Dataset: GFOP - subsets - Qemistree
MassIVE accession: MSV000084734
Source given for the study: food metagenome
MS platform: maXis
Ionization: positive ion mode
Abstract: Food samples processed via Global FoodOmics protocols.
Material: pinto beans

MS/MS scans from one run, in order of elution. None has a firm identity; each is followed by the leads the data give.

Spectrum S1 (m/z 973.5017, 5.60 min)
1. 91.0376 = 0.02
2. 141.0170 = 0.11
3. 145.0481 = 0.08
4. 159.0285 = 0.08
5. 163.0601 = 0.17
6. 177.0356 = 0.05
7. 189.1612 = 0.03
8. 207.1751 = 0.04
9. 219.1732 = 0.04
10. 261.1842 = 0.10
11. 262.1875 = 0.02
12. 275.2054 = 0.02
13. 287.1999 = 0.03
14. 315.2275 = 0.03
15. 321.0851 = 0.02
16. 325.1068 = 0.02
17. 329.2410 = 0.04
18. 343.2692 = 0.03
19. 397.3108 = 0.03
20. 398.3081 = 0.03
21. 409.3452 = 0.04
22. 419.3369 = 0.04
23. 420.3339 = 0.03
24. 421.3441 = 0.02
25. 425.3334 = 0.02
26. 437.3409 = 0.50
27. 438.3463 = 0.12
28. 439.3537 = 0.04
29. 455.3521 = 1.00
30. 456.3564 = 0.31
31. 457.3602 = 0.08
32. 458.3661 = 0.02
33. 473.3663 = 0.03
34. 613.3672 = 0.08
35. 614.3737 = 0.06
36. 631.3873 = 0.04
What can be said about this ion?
[M+H]+ of C48H76O20; a weak lead is CC1(C)CCC2(C(=O)OC3OC(CO)C(O)C(O)C3O)CCC3(C)C(=CCC4C5(C)CCC(OC6OC(C(=O)O)C(O)C(O)C6OC6OC(CO)C(O)C(O)C6O)C(C)(CO)C5CCC43C)C2C1 or something close to it.
Fragment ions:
- 455.3521 = C30H47O3+
- 437.3409 = C30H45O2+
- 261.1842 = C17H25O2+
- 207.1751 = C14H23O+
- 163.0601 = C6H11O5+
- 159.0285 = C6H7O5+

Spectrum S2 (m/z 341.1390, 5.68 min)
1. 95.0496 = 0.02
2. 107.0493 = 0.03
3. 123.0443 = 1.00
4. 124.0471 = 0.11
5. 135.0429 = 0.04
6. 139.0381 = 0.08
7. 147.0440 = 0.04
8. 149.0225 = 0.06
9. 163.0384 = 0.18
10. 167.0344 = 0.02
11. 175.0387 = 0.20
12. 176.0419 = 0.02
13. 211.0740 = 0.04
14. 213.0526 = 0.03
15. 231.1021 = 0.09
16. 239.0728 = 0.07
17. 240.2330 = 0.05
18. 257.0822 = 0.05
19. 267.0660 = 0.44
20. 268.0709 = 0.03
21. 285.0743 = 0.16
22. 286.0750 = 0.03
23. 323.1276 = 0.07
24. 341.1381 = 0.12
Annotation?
[M+H]+ of C20H20O5; a weak lead is 5-Deoxykievitone, CC(C)=CCc1c(O)ccc2c1OCC(c1ccc(O)cc1O)C2=O or something close to it. Class: Isoflavonoids.
Fragment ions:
- 341.1381 = C20H21O5+ (precursor)
- 323.1276 = C20H19O4+ loss of H2O
- 267.0660 = C16H11O4+ loss of C4H10O
- 231.1021 = C14H15O3+ loss of C6H6O2
- 175.0387 = C10H7O3+ loss of C10H14O2
- 163.0384 = C9H7O3+ loss of C11H14O2
- 149.0225 = C8H5O3+ loss of C12H16O2
- 139.0381 = C7H7O3+
- 123.0443 = C7H7O2+
Chance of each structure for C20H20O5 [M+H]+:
- 5-Deoxykievitone, CC(C)=CCc1c(O)ccc2c1OCC(c1ccc(O)cc1O)C2=O 0.24
- CC(C)=CCc1c(O)ccc2c1OC(=O)C(c1ccc(O)cc1O)C2 0.05
- 2'-hydroxyneobavaisoflavanone, CC(C)=CCc1c(O)ccc(C2COc3cc(O)ccc3C2=O)c1O 0.04
- CC(C)=CCc1cc2c(cc1O)OCC(c1ccc(O)cc1O)C2=O 0.03
- none of these 0.64

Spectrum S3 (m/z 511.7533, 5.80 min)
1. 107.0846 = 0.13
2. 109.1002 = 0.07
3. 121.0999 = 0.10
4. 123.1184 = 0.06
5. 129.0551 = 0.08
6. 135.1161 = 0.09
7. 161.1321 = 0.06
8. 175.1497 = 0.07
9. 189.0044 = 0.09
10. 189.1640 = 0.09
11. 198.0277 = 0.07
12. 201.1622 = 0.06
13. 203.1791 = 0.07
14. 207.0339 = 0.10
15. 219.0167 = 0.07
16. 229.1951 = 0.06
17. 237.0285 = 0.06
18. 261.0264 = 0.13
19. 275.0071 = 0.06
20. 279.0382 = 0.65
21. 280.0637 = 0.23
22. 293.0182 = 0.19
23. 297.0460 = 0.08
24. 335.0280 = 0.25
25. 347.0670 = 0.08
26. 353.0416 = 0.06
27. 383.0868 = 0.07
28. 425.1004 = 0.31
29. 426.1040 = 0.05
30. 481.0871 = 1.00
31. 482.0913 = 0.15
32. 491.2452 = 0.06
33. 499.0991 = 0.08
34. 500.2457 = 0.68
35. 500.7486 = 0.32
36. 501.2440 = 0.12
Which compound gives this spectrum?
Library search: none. No confident formula. Low-mass fragments fit 161.1321 C12H17+, 129.0551 C6H9O3+.

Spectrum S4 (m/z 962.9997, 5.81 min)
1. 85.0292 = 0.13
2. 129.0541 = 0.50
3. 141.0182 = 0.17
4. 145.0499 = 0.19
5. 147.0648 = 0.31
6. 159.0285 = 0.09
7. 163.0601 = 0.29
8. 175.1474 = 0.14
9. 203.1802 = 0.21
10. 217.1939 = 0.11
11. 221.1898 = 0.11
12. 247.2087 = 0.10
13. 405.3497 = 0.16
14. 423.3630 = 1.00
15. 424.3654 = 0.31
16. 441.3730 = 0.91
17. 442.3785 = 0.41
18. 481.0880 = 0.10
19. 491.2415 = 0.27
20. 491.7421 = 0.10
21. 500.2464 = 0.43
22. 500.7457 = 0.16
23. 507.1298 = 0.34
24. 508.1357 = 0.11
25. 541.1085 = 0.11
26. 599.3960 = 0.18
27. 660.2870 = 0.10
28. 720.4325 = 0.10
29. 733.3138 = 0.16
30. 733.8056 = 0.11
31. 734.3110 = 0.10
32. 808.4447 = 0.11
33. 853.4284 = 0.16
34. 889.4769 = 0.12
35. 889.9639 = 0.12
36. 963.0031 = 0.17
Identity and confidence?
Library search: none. No confident formula. Low-mass fragments fit 163.0601 C6H11O5+, 145.0499 C6H9O4+, 141.0182 C6H5O4+. Possible markers: 163.0601 (hexose oxonium).

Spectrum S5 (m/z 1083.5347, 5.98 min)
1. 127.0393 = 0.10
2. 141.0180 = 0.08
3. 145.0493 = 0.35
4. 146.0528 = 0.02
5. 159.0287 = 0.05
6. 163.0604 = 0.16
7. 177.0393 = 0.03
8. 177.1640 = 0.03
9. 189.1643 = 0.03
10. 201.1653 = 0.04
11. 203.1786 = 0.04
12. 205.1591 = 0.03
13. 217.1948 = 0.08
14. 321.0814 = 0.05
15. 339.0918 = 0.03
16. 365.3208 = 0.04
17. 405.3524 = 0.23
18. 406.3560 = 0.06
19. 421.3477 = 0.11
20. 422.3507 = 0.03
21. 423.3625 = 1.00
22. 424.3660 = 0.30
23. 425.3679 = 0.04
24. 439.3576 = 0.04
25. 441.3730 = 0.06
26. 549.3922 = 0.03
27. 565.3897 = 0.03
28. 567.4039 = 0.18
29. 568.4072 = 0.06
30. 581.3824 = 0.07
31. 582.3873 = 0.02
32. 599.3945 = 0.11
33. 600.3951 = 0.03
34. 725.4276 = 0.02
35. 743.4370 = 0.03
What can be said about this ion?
Ion C52H84NaO22+, likely [M+Na]+ of C52H84O22; structure open. This ion alone may not settle the call.
Fragment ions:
- 599.3945 = C36H55O7+
- 441.3730 = C30H49O2+
- 423.3625 = C30H47O+
- 421.3477 = C30H45O+
- 405.3524 = C30H45+
- 365.3208 = C27H41+
- 321.0814 = C12H17O10+
- 217.1948 = C16H25+
- 203.1786 = C15H23+
- 163.0604 = C6H11O5+
- 159.0287 = C6H7O5+
- 145.0493 = C6H9O4+
- 141.0180 = C6H5O4+
- 127.0393 = C6H7O3+

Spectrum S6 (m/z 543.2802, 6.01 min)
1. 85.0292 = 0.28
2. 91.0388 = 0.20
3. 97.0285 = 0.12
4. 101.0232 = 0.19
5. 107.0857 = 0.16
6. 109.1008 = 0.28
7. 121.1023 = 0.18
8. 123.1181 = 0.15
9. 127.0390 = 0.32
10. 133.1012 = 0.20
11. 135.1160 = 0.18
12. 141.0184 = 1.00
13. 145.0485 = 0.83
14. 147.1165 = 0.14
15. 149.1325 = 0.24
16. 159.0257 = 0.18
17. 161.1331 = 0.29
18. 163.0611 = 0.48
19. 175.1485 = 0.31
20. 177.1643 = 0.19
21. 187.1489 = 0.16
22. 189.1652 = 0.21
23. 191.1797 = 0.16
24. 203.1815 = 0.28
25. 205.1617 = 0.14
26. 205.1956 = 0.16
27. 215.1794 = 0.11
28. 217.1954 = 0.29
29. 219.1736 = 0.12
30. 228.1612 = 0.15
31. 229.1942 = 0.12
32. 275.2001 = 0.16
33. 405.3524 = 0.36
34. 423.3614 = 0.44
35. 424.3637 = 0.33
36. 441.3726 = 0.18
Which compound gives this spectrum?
Best ion formula, uncertain: C27H43O11+. The call may need more than this one scan.
Fragment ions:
- 275.2001 = C18H27O2+
- 219.1736 = C15H23O+
- 217.1954 = C16H25+
- 215.1794 = C16H23+
- 205.1956 = C15H25+
- 191.1797 = C14H23+
- 187.1489 = C14H19+
- 177.1643 = C13H21+
- 175.1485 = C13H19+
- 163.0611 = C6H11O5+
- 161.1331 = C12H17+
- 149.1325 = C11H17+
- 147.1165 = C11H15+
- 141.0184 = C6H5O4+
- 135.1160 = C10H15+
- 133.1012 = C10H13+
- 127.0390 = C6H7O3+
- 109.1008 = C8H13+
- 107.0857 = C8H11+
- 101.0232 = C4H5O3+
- 97.0285 = C5H5O2+
- 91.0388 = C3H7O3+
- 85.0292 = C4H5O2+
Chance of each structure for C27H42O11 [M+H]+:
- Cortolone-3-glucuronide, CC12CC(OC3OC(C(=O)O)C(O)C(O)C3O)CCC1CCC1C2C(=O)CC2(C)C1CCC2(O)C(O)CO 0.15
- CC12CCC(OC3OC(C(=O)O)C(O)C(O)C3O)CC1CCC1C2C(=O)CC2(C)C1CCC2(O)C(O)CO 0.09
- none of these 0.76

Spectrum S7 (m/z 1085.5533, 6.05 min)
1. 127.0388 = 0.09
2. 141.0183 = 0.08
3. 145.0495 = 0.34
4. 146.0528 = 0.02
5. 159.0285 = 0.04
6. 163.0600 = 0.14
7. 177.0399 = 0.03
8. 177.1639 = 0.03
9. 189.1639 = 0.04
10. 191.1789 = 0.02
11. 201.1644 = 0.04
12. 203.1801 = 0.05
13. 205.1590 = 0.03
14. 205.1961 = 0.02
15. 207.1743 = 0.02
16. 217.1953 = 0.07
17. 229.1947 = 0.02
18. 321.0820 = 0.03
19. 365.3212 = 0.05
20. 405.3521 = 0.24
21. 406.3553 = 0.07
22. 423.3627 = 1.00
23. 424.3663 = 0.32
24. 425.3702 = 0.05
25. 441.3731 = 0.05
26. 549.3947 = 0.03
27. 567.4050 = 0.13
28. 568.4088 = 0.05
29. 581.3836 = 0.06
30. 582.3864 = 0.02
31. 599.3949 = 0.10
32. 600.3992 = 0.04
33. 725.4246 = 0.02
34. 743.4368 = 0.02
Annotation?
Likely CC1=C(O)C(=O)CC(OC2CC(C)(C)CC3C4=CCC5C6(C)CCC(OC7OC(C(=O)O)C(O)C(O)C7OC7OC(CO)C(O)C(O)C7OC7OC(CO)C(O)C(O)C7O)C(C)(CO)C6CCC5(C)C4(C)CCC23C)O1 or a close isomer (C54H84O22, [M+H]+). Class: Prenol lipids.
Fragment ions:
- 599.3949 = C36H55O7+
- 441.3731 = C30H49O2+
- 423.3627 = C30H47O+
- 405.3521 = C30H45+
- 365.3212 = C27H41+
- 217.1953 = C16H25+
- 203.1801 = C15H23+
- 163.0600 = C6H11O5+
- 159.0285 = C6H7O5+
- 145.0495 = C6H9O4+
- 141.0183 = C6H5O4+
- 127.0388 = C6H7O3+
Chance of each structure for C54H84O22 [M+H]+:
- CC1=C(O)C(=O)CC(OC2CC(C)(C)CC3C4=CCC5C6(C)CCC(OC7OC(C(=O)O)C(O)C(O)C7OC7OC(CO)C(O)C(O)C7OC7OC(CO)C(O)C(O)C7O)C(C)(CO)C6CCC5(C)C4(C)CCC23C)O1 0.70
- CC1=C(O)C(=O)CC(OC23CCC(C)(C)CC2C2=CCC4C5(C)CCC(OC6OC(C(=O)O)C(O)C(O)C6OC6OC(CO)C(O)C(O)C6OC6OC(CO)C(O)C(O)C6O)C(C)(CO)C5CCC4(C)C2(C)CC3C)O1 0.07
- none of these 0.23

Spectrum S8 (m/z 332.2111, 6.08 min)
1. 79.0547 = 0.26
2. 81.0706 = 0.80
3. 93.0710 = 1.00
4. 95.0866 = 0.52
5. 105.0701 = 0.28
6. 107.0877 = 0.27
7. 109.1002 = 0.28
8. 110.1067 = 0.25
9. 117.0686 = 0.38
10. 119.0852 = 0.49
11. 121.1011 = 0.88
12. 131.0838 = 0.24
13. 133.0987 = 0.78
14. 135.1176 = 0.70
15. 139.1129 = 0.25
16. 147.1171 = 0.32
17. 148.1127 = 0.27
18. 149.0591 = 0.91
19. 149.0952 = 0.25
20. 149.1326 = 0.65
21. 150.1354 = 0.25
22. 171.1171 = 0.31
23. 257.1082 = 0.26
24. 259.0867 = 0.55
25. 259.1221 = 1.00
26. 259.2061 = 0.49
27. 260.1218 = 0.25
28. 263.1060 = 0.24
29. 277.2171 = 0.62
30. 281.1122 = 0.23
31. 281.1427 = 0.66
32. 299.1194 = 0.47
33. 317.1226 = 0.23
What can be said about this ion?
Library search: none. No confident formula. Low-mass fragments fit 171.1171 C13H15+, 149.1326 C11H17+, 148.1127 C10H14N+, 147.1171 C11H15+, 121.1011 C9H13+, 119.0852 C9H11+, 105.0701 C8H9+, 79.0547 C6H7+.
